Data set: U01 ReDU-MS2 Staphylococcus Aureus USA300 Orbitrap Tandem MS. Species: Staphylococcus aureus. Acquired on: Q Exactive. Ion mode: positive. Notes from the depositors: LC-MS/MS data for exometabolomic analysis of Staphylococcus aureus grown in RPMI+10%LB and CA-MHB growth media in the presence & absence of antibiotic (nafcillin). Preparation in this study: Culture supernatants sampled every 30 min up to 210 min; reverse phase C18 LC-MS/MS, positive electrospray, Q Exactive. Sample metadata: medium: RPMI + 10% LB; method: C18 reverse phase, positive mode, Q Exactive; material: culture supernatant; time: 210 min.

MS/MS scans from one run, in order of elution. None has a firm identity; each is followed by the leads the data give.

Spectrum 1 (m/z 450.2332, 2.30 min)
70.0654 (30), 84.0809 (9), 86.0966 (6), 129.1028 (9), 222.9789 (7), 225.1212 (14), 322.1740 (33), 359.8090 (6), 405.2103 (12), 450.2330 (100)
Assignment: Ion formula probably C19H33N5NaO6+.
Fragment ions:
- 450.2330 = precursor
- 405.2103 = C18H30N4NaO5+ loss of CH3NO
- 225.1212 = C9H18N2NaO3+
- 129.1028 = C6H13N2O+
- 86.0966 = C5H12N+
- 84.0809 = C5H10N+
- 70.0654 = C4H8N+

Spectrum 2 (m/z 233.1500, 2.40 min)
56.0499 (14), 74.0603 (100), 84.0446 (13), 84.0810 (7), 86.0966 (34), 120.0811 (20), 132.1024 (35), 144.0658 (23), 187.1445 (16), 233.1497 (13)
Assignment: Likely formula C10H20N2O4 ([M+H]+, ion C10H21N2O4+).
Fragment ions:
- 233.1497 = precursor
- 187.1445 = C9H19N2O2+ loss of CH2O2
- 144.0658 = C6H10NO3+ loss of C4H11NO
- 132.1024 = C6H14NO2+
- 120.0811 = C8H10N+
- 86.0966 = C5H12N+
- 84.0810 = C5H10N+
- 84.0446 = C4H6NO+
- 74.0603 = C3H8NO+
- 56.0499 = C3H6N+
Candidates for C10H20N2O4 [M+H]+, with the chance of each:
- Threonylleucine, CC(C)CC(NC(=O)C(N)C(C)O)C(=O)O (30%)
- Thr-Ile, CCC(C)C(NC(=O)C(N)C(C)O)C(=O)O (10%)
- not listed (60%)

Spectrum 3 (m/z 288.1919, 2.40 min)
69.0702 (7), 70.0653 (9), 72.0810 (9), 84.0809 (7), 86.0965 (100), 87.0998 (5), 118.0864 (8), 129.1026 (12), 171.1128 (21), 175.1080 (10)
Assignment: Tentatively Ile-Gly-Val, CCC(C)C(N)C(=O)NCC(=O)NC(C(=O)O)C(C)C or a related isomer (C13H25N3O4, [M+H]+).
Fragment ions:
- 175.1080 = C7H15N2O3+
- 171.1128 = C8H15N2O2+
- 129.1026 = C6H13N2O+
- 118.0864 = C5H12NO2+
- 86.0965 = C5H12N+
- 84.0809 = C5H10N+
- 72.0810 = C4H10N+
- 70.0653 = C4H8N+
- 69.0702 = C5H9+
Candidates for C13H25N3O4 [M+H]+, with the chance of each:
- Ile-Gly-Val, CCC(C)C(N)C(=O)NCC(=O)NC(C(=O)O)C(C)C (34%)
- Leu-Gly-Val, CC(C)CC(N)C(=O)NCC(=O)NC(C(=O)O)C(C)C (6%)
- not listed (60%)

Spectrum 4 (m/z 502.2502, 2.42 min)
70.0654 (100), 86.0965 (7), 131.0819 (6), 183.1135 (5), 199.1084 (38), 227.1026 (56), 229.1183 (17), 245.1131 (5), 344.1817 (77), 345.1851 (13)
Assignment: Likely formula C21H35N5O9 ([M+H]+, ion C21H36N5O9+).
Fragment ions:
- 344.1817 = C15H26N3O6+
- 245.1131 = C10H17N2O5+
- 229.1183 = C10H17N2O4+
- 227.1026 = C10H15N2O4+
- 199.1084 = C9H15N2O3+
- 183.1135 = C9H15N2O2+
- 131.0819 = C5H11N2O2+
- 86.0965 = C5H12N+
- 70.0654 = C4H8N+

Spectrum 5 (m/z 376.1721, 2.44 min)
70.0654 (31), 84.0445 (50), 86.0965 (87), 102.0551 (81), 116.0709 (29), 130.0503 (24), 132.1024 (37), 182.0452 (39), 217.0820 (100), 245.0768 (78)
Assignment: Tentatively Asp-Glu-Leu, CC(C)CC(NC(=O)C(CCC(=O)O)NC(=O)C(N)CC(=O)O)C(=O)O or a related isomer (C15H25N3O8, [M+H]+).
Fragment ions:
- 245.0768 = C9H13N2O6+
- 217.0820 = C8H13N2O5+
- 182.0452 = C8H8NO4+
- 132.1024 = C6H14NO2+
- 130.0503 = C5H8NO3+
- 116.0709 = C5H10NO2+
- 102.0551 = C4H8NO2+
- 86.0965 = C5H12N+
- 84.0445 = C4H6NO+
- 70.0654 = C4H8N+
Candidates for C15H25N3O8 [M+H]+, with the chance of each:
- Asp-Glu-Ile, CCC(C)C(NC(=O)C(CCC(=O)O)NC(=O)C(N)CC(=O)O)C(=O)O (9%)
- Asp-Glu-Leu, CC(C)CC(NC(=O)C(CCC(=O)O)NC(=O)C(N)CC(=O)O)C(=O)O (8%)
- not listed (83%)

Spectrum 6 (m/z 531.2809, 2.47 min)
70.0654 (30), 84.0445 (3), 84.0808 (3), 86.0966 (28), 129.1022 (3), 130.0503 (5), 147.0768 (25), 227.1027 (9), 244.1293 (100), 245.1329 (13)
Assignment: Low-mass fragments fit 147.0768 C5H11N2O3+, 86.0966 C5H12N+, 70.0654 C4H8N+. Commonly read as 86.0966 (leucine or isoleucine immonium), 70.0654 (proline immonium), though other structures fit.

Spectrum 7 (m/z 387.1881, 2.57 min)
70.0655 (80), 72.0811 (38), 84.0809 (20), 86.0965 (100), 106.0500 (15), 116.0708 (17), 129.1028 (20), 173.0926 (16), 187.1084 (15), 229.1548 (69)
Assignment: Ion formula probably C16H27N4O7+.
Fragment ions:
- 229.1548 = C11H21N2O3+
- 187.1084 = C8H15N2O3+
- 173.0926 = C7H13N2O3+
- 129.1028 = C6H13N2O+
- 116.0708 = C5H10NO2+
- 106.0500 = C3H8NO3+
- 86.0965 = C5H12N+
- 84.0809 = C5H10N+
- 72.0811 = C4H10N+
- 70.0655 = C4H8N+

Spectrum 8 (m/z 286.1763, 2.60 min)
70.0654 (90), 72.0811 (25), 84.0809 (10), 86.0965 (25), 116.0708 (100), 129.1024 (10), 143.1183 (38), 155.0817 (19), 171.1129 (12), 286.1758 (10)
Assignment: Tentatively Ala-Val-Pro, CC(N)C(=O)NC(C(=O)N1CCCC1C(=O)O)C(C)C or a related isomer (C13H23N3O4, [M+H]+).
Fragment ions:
- 286.1758 = precursor
- 171.1129 = C8H15N2O2+
- 155.0817 = C7H11N2O2+
- 143.1183 = C7H15N2O+
- 129.1024 = C6H13N2O+
- 116.0708 = C5H10NO2+
- 86.0965 = C5H12N+
- 84.0809 = C5H10N+
- 72.0811 = C4H10N+
- 70.0654 = C4H8N+
Candidates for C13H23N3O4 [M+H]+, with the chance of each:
- Ala-Val-Pro, CC(N)C(=O)NC(C(=O)N1CCCC1C(=O)O)C(C)C (31%)
- Val-Ala-Pro, CC(NC(=O)C(N)C(C)C)C(=O)N1CCCC1C(=O)O (4%)
- CC(C)CC(N)C(=O)NCC(=O)N1CCCC1C(=O)O (4%)
- not listed (61%)

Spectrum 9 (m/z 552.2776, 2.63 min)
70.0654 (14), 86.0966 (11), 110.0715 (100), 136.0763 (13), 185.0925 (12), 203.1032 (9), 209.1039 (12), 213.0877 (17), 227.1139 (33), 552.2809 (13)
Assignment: Ion formula probably C24H38N7O8+. Likely class: Polypeptides. A better scan would help confirm this.
Fragment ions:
- 552.2809 = precursor
- 213.0877 = C9H13N2O4+
- 209.1039 = C9H13N4O2+
- 203.1032 = C8H15N2O4+
- 185.0925 = C8H13N2O3+
- 136.0763 = C8H10NO+
- 110.0715 = C5H8N3+
- 86.0966 = C5H12N+
- 70.0654 = C4H8N+

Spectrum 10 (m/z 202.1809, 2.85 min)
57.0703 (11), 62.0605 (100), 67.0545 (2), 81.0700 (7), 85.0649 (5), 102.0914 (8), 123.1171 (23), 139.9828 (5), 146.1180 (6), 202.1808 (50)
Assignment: Likely 4-Hydroxy-1-(2-hydroxyethyl)-2,2,6,6-tetramethylpiperidine, CC1(C)CC(O)CC(C)(C)N1CCO (C11H23NO2, [M+H]+).
Fragment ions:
- 202.1808 = precursor
- 146.1180 = C7H16NO2+ loss of C4H8
- 123.1171 = C9H15+ loss of C2H9NO2
- 102.0914 = C5H12NO+
- 85.0649 = C5H9O+
- 81.0700 = C6H9+
- 62.0605 = C2H8NO+
- 57.0703 = C4H9+
Candidates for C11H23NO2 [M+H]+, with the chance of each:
- 4-Hydroxy-1-(2-hydroxyethyl)-2,2,6,6-tetramethylpiperidine, CC1(C)CC(O)CC(C)(C)N1CCO (85%)
- not listed (15%)

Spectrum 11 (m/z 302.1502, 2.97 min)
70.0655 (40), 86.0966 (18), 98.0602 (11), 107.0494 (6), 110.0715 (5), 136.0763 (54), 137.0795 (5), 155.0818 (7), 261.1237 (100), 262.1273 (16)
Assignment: Ion formula probably C16H20N3O3+.
Fragment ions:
- 261.1237 = C14H17N2O3+ loss of C2H3N
- 155.0818 = C7H11N2O2+
- 136.0763 = C8H10NO+
- 110.0715 = C5H8N3+
- 107.0494 = C7H7O+
- 98.0602 = C5H8NO+
- 86.0966 = C5H12N+
- 70.0655 = C4H8N+

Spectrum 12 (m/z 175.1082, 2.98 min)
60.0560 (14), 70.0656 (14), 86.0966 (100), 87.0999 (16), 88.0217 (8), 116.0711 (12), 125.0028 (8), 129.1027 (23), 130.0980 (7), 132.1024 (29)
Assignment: Likely formula C7H14N2O3 ([M+H]+, ion C7H15N2O3+). A better scan would help confirm this.
Fragment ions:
- 132.1024 = C6H14NO2+ loss of HNCO
- 129.1027 = C6H13N2O+ loss of CH2O2
- 116.0711 = C5H10NO2+ loss of C2H5NO
- 86.0966 = C5H12N+ loss of C2H3NO3
- 70.0656 = C4H8N+
Candidates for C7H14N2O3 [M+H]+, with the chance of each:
- CC(C)CC(NC(N)=O)C(=O)O (17%)
- not listed (83%)

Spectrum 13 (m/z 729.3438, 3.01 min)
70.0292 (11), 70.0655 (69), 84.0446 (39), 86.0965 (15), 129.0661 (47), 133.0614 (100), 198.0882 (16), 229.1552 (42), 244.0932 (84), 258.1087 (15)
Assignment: Low-mass fragments fit 129.0661 C5H9N2O2+, 86.0965 C5H12N+, 84.0446 C4H6NO+, 70.0655 C4H8N+, 70.0292 C3H4NO+. Commonly read as 86.0965 (leucine or isoleucine immonium), 84.0446 (glutamate or glutamine fragment), 70.0655 (proline immonium), though other structures fit.

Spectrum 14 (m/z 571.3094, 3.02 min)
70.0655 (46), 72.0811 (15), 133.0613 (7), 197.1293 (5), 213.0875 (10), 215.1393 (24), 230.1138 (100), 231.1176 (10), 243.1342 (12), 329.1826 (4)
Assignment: Low-mass fragments fit 72.0811 C4H10N+, 70.0655 C4H8N+. Commonly read as 70.0655 (proline immonium), though other structures fit.

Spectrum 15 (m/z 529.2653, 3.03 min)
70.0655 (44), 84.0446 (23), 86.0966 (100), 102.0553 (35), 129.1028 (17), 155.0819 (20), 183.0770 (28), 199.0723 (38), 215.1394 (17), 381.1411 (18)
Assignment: Low-mass fragments fit 155.0819 C7H11N2O2+, 129.1028 C6H13N2O+, 102.0553 C4H8NO2+, 86.0966 C5H12N+, 84.0446 C4H6NO+, 70.0655 C4H8N+. Commonly read as 86.0966 (leucine or isoleucine immonium), 84.0446 (glutamate or glutamine fragment), 70.0655 (proline immonium), though other structures fit.

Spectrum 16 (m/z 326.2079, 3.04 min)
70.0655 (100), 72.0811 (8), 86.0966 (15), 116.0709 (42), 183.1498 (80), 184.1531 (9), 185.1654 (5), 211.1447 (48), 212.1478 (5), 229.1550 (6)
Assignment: Tentatively Pro-Ile-Pro, CCC(C)C(NC(=O)C1CCCN1)C(=O)N1CCCC1C(=O)O or a related isomer (C16H27N3O4, [M+H]+).
Fragment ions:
- 229.1550 = C11H21N2O3+ loss of C5H7NO
- 211.1447 = C11H19N2O2+
- 185.1654 = C10H21N2O+
- 183.1498 = C10H19N2O+
- 116.0709 = C5H10NO2+
- 86.0966 = C5H12N+
- 72.0811 = C4H10N+
- 70.0655 = C4H8N+
Candidates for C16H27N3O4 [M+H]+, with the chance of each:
- Pro-Ile-Pro, CCC(C)C(NC(=O)C1CCCN1)C(=O)N1CCCC1C(=O)O (22%)
- Pro-Leu-Pro, CC(C)CC(NC(=O)C1CCCN1)C(=O)N1CCCC1C(=O)O (7%)
- Ile-Pro-Pro, CCC(C)C(N)C(=O)N1CCCC1C(=O)N1CCCC1C(=O)O (4%)
- not listed (67%)

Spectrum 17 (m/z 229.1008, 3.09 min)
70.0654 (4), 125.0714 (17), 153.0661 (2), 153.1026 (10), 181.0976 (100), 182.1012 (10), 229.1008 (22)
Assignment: Tentatively cyclo(methionylpropyl), CSCCC1NC(=O)C2CCCN2C1=O or a related isomer (C10H16N2O2S, [M+H]+).
Fragment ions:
- 229.1008 = precursor
- 181.0976 = C9H13N2O2+ loss of CH4S
- 153.1026 = C8H13N2O+ loss of C2H4OS
- 125.0714 = C6H9N2O+
Candidates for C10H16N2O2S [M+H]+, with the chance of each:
- cyclo(methionylpropyl), CSCCC1NC(=O)C2CCCN2C1=O (60%)
- not listed (40%)

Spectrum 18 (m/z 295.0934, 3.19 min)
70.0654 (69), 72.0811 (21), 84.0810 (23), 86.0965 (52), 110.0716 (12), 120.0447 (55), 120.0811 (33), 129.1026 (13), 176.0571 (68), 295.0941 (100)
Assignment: Low-mass fragments fit 120.0811 C8H10N+, 110.0716 C5H8N3+, 86.0965 C5H12N+, 84.0810 C5H10N+, 72.0811 C4H10N+, 70.0654 C4H8N+. Commonly read as 120.0811 (phenylalanine immonium), 110.0716 (histidine immonium), 86.0965 (leucine or isoleucine immonium), though other structures fit.

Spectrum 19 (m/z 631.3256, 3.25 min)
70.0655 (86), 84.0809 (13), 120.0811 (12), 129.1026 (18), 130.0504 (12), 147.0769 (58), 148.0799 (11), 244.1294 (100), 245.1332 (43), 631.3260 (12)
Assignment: Likely formula C26H46N8O8S ([M+H]+, ion C26H47N8O8S+). A better scan would help confirm this.
Fragment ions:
- 631.3260 = precursor
- 244.1294 = C10H18N3O4+
- 147.0769 = C5H11N2O3+
- 130.0504 = C5H8NO3+
- 129.1026 = C6H13N2O+
- 120.0811 = C8H10N+
- 84.0809 = C5H10N+
- 70.0655 = C4H8N+

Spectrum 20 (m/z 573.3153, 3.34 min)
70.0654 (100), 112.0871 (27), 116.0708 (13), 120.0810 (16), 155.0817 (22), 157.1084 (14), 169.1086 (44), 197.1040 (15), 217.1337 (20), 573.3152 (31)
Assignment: Tentatively NC(N)=NCCCC(N)C(=O)NCC(=O)N1CCCC1C(=O)NC(Cc1ccccc1)C(=O)N1CCCC1C(=O)O or a related isomer (C27H40N8O6, [M+H]+).
Fragment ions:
- 573.3152 = precursor
- 217.1337 = C13H17N2O+
- 197.1040 = C8H13N4O2+
- 169.1086 = C7H13N4O+
- 157.1084 = C6H13N4O+
- 155.0817 = C7H11N2O2+
- 120.0810 = C8H10N+
- 116.0708 = C5H10NO2+
- 112.0871 = C5H10N3+
- 70.0654 = C4H8N+

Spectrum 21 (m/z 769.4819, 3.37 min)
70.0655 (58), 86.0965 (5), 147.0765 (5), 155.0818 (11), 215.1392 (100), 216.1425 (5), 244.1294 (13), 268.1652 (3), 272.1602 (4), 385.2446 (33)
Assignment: Ion formula probably C36H65N8O10+.
Fragment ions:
- 272.1602 = C12H22N3O4+
- 244.1294 = C10H18N3O4+
- 215.1392 = C10H19N2O3+
- 155.0818 = C7H11N2O2+
- 147.0765 = C5H11N2O3+
- 86.0965 = C5H12N+
- 70.0655 = C4H8N+
Candidates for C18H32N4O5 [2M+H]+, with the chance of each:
- CC(C)CC(N)C(=O)NCC(=O)N1CCCC1C(=O)NC(C(=O)O)C(C)C (in silico) (15%)
- not listed (85%)

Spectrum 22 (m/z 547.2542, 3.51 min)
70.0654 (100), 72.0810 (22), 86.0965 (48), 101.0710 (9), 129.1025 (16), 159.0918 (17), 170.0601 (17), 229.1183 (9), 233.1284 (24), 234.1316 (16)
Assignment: Low-mass fragments fit 159.0918 C10H11N2+, 129.1025 C6H13N2O+, 101.0710 C4H9N2O+, 86.0965 C5H12N+, 72.0810 C4H10N+, 70.0654 C4H8N+. Commonly read as 159.0918 (tryptophan immonium), 86.0965 (leucine or isoleucine immonium), 70.0654 (proline immonium), though other structures fit.

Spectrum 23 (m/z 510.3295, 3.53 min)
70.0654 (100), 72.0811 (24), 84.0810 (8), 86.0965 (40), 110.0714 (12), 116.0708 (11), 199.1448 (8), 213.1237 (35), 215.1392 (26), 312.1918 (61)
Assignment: Candidate ion formulas, none certain: C25H44N5O6+ 0.14. Low-mass fragments fit 116.0708 C5H10NO2+, 110.0714 C5H8N3+, 86.0965 C5H12N+, 84.0810 C5H10N+, 72.0811 C4H10N+, 70.0654 C4H8N+. Commonly read as 86.0965 (leucine or isoleucine immonium), 70.0654 (proline immonium), though other structures fit.

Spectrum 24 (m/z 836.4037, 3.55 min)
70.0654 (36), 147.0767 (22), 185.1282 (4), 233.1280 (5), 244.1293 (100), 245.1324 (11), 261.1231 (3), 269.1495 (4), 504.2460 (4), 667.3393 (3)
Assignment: Low-mass fragments fit 147.0767 C5H11N2O3+, 70.0654 C4H8N+. Commonly read as 70.0654 (proline immonium), though other structures fit.

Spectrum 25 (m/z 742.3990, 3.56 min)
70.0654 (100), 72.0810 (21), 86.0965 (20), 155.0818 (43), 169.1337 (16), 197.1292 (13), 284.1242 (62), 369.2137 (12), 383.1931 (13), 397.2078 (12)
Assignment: Tentatively CCC(C)C(NC(=O)C(CCC(=O)O)NC(=O)CNC(=O)C1CCCN1C(=O)C(N)C(C)C)C(=O)NC(C(=O)NC(CCC(=O)O)C(=O)O)C(C)C or a related isomer (C33H55N7O12, [M+H]+).
Fragment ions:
- 284.1242 = C12H18N3O5+
- 197.1292 = C10H17N2O2+
- 169.1337 = C9H17N2O+
- 155.0818 = C7H11N2O2+
- 86.0965 = C5H12N+
- 72.0810 = C4H10N+
- 70.0654 = C4H8N+
Candidates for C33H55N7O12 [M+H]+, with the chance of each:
- CCC(C)C(NC(=O)C(CCC(=O)O)NC(=O)CNC(=O)C1CCCN1C(=O)C(N)C(C)C)C(=O)NC(C(=O)NC(CCC(=O)O)C(=O)O)C(C)C (43%)
- CC(C)CC(NC(=O)C(CCC(=O)O)NC(=O)CNC(=O)C1CCCN1C(=O)C(N)C(C)C)C(=O)NC(C(=O)NC(CCC(=O)O)C(=O)O)C(C)C (in silico) (3%)
- not listed (54%)

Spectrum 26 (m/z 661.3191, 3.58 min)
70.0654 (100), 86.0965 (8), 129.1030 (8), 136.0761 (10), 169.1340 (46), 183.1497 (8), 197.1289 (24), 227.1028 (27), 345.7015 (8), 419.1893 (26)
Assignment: Ion formula probably C31H45N6O10+.
Fragment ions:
- 419.1893 = C15H27N6O8+
- 227.1028 = C10H15N2O4+
- 197.1289 = C10H17N2O2+
- 183.1497 = C10H19N2O+
- 169.1340 = C9H17N2O+
- 136.0761 = C8H10NO+
- 129.1030 = C6H13N2O+
- 86.0965 = C5H12N+
- 70.0654 = C4H8N+

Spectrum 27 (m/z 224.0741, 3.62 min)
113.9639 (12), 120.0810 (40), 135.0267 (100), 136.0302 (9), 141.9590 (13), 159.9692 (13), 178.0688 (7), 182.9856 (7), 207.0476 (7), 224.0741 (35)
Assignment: Tentatively 2-benzyl-1,3-thiazolidine-4-carboxylic acid, O=C(O)C1CSC(Cc2ccccc2)N1 (C11H13NO2S, [M+H]+).
Fragment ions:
- 224.0741 = precursor
- 207.0476 = C11H11O2S+ loss of NH3
- 178.0688 = C10H12NS+ loss of CH2O2
- 135.0267 = C8H7S+ loss of C3H7NO2
- 120.0810 = C8H10N+
- 113.9639 = C3NO2S+
Candidates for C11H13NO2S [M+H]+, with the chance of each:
- 2-benzyl-1,3-thiazolidine-4-carboxylic acid, O=C(O)C1CSC(Cc2ccccc2)N1 (65%)
- 2-(4-methylphenyl)-1,3-thiazolidine-4-carboxylic acid, Cc1ccc(C2NC(C(=O)O)CS2)cc1 (4%)
- not listed (31%)

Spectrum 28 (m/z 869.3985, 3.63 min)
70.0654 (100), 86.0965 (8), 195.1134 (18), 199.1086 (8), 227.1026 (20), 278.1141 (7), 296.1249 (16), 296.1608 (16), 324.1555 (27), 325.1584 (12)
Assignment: Low-mass fragments fit 86.0965 C5H12N+, 70.0654 C4H8N+. Commonly read as 70.0654 (proline immonium), though other structures fit.

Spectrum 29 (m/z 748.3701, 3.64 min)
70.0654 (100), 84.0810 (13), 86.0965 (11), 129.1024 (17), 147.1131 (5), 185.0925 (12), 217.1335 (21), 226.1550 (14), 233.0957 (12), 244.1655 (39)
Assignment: [M+H]+ of C35H53N7O9S; probably CSCCC(NC(=O)C(N)CCC(=O)O)C(=O)N1CCCC1C(=O)NC(Cc1ccccc1)C(=O)N1CCCC1C(=O)NC(CCCCN)C(=O)O or a near isomer.
Fragment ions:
- 244.1655 = C11H22N3O3+
- 226.1550 = C11H20N3O2+
- 217.1335 = C13H17N2O+
- 185.0925 = C8H13N2O3+
- 147.1131 = C6H15N2O2+
- 129.1024 = C6H13N2O+
- 86.0965 = C5H12N+
- 84.0810 = C5H10N+
- 70.0654 = C4H8N+
Candidates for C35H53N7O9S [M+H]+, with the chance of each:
- CSCCC(NC(=O)C(N)CCC(=O)O)C(=O)N1CCCC1C(=O)NC(Cc1ccccc1)C(=O)N1CCCC1C(=O)NC(CCCCN)C(=O)O (75%)
- not listed (25%)

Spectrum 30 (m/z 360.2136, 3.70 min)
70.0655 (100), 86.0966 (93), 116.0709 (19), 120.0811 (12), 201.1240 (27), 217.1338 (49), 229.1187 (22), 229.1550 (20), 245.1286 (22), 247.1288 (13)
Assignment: Tentatively Leu-Asp-Ile, CCC(C)C(NC(=O)C(CC(=O)O)NC(=O)C(N)CC(C)C)C(=O)O or a related isomer (C16H29N3O6, [M+H]+).
Fragment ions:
- 247.1288 = C10H19N2O5+
- 245.1286 = C14H17N2O2+
- 229.1550 = C11H21N2O3+
- 229.1187 = C10H17N2O4+
- 217.1338 = C13H17N2O+
- 201.1240 = C9H17N2O3+
- 120.0811 = C8H10N+
- 116.0709 = C5H10NO2+
- 86.0966 = C5H12N+
- 70.0655 = C4H8N+
Candidates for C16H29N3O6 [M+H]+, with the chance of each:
- Ile-Asp-Ile, CCC(C)C(N)C(=O)NC(CC(=O)O)C(=O)NC(C(=O)O)C(C)CC (13%)
- Leu-Asp-Ile, CCC(C)C(NC(=O)C(CC(=O)O)NC(=O)C(N)CC(C)C)C(=O)O (8%)
- Ile-Asp-Leu, CCC(C)C(N)C(=O)NC(CC(=O)O)C(=O)NC(CC(C)C)C(=O)O (6%)
- Leu-Asp-Leu, CC(C)CC(N)C(=O)NC(CC(=O)O)C(=O)NC(CC(C)C)C(=O)O (6%)
- not listed (67%)
